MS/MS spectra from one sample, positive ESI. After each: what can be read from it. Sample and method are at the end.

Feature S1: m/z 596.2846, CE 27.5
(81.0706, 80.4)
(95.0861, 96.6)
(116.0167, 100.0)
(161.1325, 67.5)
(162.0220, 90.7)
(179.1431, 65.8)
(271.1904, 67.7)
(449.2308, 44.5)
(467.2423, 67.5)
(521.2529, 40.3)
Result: Neutral losses: C2H5NO2 to 521.2529, C5H7NO3 to 467.2423. By mass alone: 161.1325 C12H17+, 95.0861 C7H11+. Formula: undetermined. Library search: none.

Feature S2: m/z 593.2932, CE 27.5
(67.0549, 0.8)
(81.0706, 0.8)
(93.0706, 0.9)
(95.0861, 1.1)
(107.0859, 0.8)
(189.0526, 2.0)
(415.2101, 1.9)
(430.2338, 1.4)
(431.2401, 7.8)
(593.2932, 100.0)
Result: C29H46NaO11+; most likely C29H46O11 as [M+Na]+. No structure assigned. Confidence 0.74.
Annotated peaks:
m/z 593.2932 C29H46NaO11+ precursor
m/z 431.2401 C23H36NaO6+
m/z 430.2338 C23H35NaO6+•
m/z 415.2101 C22H32NaO6+
m/z 189.0526 C9H10NaO3+
m/z 107.0859 C8H11+
m/z 95.0861 C7H11+
m/z 93.0706 C7H9+
m/z 81.0706 C6H9+
m/z 67.0549 C5H7+

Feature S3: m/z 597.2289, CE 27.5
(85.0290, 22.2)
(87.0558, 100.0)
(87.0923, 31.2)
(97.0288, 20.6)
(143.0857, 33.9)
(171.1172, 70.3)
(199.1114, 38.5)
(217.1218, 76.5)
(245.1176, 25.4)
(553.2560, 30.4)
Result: By mass alone: 171.1172 C13H15+, 143.0857 C11H11+, 97.0288 C5H5O2+, 87.0923 C4H11N2+, 87.0558 C3H7N2O+, 85.0290 C4H5O2+. Formula: undetermined. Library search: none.

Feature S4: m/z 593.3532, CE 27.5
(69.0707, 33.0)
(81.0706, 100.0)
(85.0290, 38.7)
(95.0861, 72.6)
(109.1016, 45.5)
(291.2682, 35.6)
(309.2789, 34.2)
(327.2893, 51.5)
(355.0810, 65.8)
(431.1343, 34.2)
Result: C29H53O12+; most likely C29H52O12 as [M+H]+. No structure assigned. Confidence 0.76.
Annotated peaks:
m/z 327.2893 C20H39O3+
m/z 309.2789 C20H37O2+
m/z 291.2682 C20H35O+
m/z 109.1016 C8H13+
m/z 95.0861 C7H11+
m/z 85.0290 C4H5O2+
m/z 81.0706 C6H9+
m/z 69.0707 C5H9+

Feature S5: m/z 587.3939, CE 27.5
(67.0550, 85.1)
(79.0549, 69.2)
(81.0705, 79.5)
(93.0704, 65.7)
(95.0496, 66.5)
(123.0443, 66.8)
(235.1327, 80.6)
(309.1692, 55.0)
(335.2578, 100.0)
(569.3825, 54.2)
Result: The ion is C35H55O7+. Confidence 0.97.
Annotated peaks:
m/z 235.1327 C14H19O3+
m/z 123.0443 C7H7O2+
m/z 95.0496 C6H7O+
m/z 93.0704 C7H9+
m/z 81.0705 C6H9+
m/z 79.0549 C6H7+
m/z 67.0550 C5H7+

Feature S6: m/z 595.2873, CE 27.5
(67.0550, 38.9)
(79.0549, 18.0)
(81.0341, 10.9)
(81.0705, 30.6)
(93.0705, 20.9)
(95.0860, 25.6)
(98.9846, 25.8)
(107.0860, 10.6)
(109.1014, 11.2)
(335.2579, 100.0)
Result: A weak lead: LPI 18:3, C27H47O12P, [M+H]+. Confidence 0.64.
Annotated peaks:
m/z 335.2579 C21H35O3+
m/z 109.1014 C8H13+
m/z 107.0860 C8H11+
m/z 98.9846 H4O4P+
m/z 95.0860 C7H11+
m/z 93.0705 C7H9+
m/z 81.0705 C6H9+
m/z 81.0341 C5H5O+
m/z 79.0549 C6H7+
m/z 67.0550 C5H7+

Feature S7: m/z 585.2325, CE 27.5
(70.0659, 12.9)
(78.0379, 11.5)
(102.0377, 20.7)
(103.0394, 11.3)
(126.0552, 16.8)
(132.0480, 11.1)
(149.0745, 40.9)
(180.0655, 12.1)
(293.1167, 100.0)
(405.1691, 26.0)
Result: Neutral losses: C6H12O6 to 405.1691. By mass alone: 126.0552 C6H8NO2+, 103.0394 C4H7O3+. Formula: undetermined. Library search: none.

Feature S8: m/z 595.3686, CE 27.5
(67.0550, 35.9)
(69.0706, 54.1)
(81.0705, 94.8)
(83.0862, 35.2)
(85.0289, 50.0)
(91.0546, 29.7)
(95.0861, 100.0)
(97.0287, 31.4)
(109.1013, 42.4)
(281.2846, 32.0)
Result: C29H55O12+; most likely C29H54O12 as [M+H]+. No structure assigned. Confidence 0.78.
Annotated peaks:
m/z 281.2846 C19H37O+
m/z 109.1013 C8H13+
m/z 97.0287 C5H5O2+
m/z 95.0861 C7H11+
m/z 91.0546 C7H7+
m/z 85.0289 C4H5O2+
m/z 83.0862 C6H11+
m/z 81.0705 C6H9+
m/z 69.0706 C5H9+
m/z 67.0550 C5H7+

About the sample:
Organism listed for the study: Taraxacum mongolicum
Instrument: Q Exactive
Dataset: Reference metabolome of Taraxacum mongolicum, several tissues, redundant spectra removed
